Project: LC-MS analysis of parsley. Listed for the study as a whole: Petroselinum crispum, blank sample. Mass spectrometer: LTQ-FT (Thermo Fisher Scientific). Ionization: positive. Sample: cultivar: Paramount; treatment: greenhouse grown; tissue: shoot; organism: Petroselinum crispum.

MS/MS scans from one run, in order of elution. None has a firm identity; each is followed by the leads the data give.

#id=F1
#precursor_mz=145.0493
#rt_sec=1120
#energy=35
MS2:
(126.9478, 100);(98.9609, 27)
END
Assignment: Ion formula probably C6H9O4+. This scan alone may not settle the call. Some main peaks are unassigned, so the spectrum may be mixed.

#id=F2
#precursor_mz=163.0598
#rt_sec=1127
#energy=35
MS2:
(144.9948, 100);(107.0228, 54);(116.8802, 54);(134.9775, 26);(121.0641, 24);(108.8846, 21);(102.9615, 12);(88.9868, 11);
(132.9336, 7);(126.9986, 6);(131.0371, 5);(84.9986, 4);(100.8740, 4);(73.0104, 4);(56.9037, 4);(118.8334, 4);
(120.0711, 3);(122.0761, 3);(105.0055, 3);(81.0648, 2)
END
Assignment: Ion formula probably C6H11O5+. Another ion of the same compound would help confirm this. Some main peaks are unassigned, so the spectrum may be mixed.

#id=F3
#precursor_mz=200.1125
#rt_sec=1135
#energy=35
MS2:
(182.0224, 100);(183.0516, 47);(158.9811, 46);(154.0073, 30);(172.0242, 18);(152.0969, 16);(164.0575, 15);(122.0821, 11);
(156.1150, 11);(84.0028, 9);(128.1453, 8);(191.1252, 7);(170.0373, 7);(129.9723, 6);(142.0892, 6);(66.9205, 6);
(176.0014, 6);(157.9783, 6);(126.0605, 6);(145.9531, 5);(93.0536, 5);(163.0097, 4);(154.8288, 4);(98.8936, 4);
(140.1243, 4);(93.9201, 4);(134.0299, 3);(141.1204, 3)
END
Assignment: Ion formula probably C6H18NO6+. Another ion of the same compound would help confirm this. Some main peaks are unassigned, so the spectrum may be mixed.

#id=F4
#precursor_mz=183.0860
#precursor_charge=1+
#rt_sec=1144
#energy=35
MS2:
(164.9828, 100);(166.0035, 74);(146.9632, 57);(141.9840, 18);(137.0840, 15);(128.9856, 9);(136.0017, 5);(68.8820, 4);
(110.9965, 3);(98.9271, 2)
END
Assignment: Ion formula probably C6H15O6+. This scan alone may not settle the call. Some main peaks are unassigned, so the spectrum may be mixed. The spectrum may be mixed.

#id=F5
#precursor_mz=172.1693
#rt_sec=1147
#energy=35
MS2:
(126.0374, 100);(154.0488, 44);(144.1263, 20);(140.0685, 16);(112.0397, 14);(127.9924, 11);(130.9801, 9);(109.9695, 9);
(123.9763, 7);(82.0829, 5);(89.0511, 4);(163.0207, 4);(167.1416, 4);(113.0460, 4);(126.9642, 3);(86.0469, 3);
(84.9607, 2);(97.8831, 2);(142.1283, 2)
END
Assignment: Ion formula probably C10H22NO+. Some main peaks are unassigned, so the spectrum may be mixed.

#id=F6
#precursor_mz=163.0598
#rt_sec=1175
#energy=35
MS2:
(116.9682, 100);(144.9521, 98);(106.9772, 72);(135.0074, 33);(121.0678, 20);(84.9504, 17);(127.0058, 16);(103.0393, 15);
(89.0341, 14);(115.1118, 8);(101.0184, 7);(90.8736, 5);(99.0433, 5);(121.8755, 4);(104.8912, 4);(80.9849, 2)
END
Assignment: Ion formula probably C6H11O5+. Some main peaks are unassigned, so the spectrum may be mixed.

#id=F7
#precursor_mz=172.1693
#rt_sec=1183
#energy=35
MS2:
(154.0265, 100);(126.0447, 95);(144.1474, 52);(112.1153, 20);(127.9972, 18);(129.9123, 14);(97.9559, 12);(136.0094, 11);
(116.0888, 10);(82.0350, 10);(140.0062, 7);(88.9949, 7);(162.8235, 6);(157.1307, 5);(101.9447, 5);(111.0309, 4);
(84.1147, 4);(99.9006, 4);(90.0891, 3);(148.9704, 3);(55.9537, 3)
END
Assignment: Ion formula probably C10H22NO+. This scan alone may not settle the call. Some main peaks are unassigned, so the spectrum may be mixed.

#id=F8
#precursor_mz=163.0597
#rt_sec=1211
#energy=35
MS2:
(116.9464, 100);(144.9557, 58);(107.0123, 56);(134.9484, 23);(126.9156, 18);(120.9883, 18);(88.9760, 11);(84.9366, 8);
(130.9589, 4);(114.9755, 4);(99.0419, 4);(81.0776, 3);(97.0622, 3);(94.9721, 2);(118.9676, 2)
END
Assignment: Ion formula probably C6H11O5+. Some main peaks are unassigned, so the spectrum may be mixed.

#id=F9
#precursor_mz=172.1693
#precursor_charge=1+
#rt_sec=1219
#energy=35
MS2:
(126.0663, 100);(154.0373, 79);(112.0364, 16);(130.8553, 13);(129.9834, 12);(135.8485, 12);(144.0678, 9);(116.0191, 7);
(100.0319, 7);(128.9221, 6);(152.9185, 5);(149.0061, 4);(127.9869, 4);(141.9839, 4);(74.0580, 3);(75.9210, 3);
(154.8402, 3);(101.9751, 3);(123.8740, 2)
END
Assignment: Ion formula probably C10H22NO+. Some main peaks are unassigned, so the spectrum may be mixed. The spectrum may be mixed.

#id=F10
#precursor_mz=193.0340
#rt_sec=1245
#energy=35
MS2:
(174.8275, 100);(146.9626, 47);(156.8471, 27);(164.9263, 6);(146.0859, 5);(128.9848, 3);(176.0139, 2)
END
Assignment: Likely inorganic or metal-containing ion. The spectrum may be mixed.

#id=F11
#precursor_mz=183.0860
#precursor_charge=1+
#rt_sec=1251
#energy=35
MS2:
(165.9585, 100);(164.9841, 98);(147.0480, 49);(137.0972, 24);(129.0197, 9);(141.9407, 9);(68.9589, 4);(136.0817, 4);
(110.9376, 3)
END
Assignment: Ion formula probably C6H15O6+. This scan alone may not settle the call. Some main peaks are unassigned, so the spectrum may be mixed.

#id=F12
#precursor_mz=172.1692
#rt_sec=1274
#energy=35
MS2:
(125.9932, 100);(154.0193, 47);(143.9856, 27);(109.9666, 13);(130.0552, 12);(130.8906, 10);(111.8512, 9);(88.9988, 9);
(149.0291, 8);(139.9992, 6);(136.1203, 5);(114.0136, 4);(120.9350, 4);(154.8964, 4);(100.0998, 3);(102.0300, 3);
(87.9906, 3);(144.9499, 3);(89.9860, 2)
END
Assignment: Ion formula probably C10H22NO+. Some main peaks are unassigned, so the spectrum may be mixed. The spectrum may be mixed.

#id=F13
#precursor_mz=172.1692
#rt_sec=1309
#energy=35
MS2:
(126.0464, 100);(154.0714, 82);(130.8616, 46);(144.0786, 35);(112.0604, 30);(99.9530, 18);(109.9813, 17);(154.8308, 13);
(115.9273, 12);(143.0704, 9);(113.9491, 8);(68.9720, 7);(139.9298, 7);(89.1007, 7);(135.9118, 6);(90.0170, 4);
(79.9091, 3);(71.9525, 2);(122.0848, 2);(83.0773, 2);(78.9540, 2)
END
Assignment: Ion formula probably C10H22NO+. Some main peaks are unassigned, so the spectrum may be mixed. The spectrum may be mixed.

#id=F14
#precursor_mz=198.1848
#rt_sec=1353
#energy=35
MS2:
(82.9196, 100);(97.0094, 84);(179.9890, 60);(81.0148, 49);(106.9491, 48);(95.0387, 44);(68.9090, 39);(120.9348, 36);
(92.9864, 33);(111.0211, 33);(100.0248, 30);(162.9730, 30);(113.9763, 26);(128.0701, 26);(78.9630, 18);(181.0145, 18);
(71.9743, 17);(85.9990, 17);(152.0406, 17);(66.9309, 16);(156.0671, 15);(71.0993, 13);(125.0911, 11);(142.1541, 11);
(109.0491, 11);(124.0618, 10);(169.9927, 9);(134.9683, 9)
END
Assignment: Ion formula probably C12H24NO+. Some main peaks are unassigned, so the spectrum may be mixed.

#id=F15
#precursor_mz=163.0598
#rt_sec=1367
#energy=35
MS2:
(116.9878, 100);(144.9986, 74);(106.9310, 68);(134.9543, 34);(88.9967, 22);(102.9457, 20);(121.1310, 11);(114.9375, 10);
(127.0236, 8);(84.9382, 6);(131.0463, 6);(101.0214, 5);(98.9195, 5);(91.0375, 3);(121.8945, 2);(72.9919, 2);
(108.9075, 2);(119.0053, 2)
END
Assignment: Ion formula probably C6H11O5+. This scan alone may not settle the call. Some main peaks are unassigned, so the spectrum may be mixed.

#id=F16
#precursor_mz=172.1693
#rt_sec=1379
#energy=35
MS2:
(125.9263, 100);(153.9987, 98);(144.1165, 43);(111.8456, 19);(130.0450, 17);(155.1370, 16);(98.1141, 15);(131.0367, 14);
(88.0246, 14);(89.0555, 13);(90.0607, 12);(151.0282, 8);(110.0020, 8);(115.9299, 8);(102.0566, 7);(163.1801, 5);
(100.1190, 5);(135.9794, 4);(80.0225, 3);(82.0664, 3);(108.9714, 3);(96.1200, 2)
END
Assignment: Ion formula probably C10H22NO+. This scan alone may not settle the call. Some main peaks are unassigned, so the spectrum may be mixed. The spectrum may be mixed.

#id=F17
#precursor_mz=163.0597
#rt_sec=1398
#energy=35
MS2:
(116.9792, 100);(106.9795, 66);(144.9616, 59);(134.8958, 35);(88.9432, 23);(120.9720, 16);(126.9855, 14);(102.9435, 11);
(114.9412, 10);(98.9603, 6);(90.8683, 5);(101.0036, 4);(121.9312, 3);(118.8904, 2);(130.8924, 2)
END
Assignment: Ion formula probably C6H11O5+. Another ion of the same compound would help confirm this. Some main peaks are unassigned, so the spectrum may be mixed.

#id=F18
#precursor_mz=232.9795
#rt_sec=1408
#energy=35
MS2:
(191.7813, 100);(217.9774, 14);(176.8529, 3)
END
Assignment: Likely inorganic or metal-containing ion. This scan alone may not settle the call.

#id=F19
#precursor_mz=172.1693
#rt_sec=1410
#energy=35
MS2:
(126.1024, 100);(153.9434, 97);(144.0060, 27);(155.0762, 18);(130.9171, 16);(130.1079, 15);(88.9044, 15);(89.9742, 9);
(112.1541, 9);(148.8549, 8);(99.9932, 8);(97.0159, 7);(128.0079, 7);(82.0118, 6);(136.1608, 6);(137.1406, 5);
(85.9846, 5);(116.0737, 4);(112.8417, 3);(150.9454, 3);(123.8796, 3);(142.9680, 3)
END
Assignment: Ion formula probably C10H22NO+. Some main peaks are unassigned, so the spectrum may be mixed.
